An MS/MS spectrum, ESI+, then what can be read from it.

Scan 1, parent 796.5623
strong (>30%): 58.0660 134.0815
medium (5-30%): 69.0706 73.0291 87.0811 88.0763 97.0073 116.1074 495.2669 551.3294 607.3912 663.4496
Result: Fragments with one fitting formula: 134.0815 C5H12NO3+, 116.1074 C6H14NO+, 88.0763 C4H10NO+, 87.0811 C5H11O+, 73.0291 C3H5O2+, 69.0706 C5H9+. No confident formula. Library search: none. It comes off at 10.7 min. CE 27.5.

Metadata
Sample origin: Homo sapiens
MS platform: Thermo Q Exactive Orbitrap
Material: Adipocyte spheroids
Method: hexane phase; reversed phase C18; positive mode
Time: day 19
Extract: hexane phase
Treatment: adipogenic differentiation cocktail
Strain: TERT-hWA
Project: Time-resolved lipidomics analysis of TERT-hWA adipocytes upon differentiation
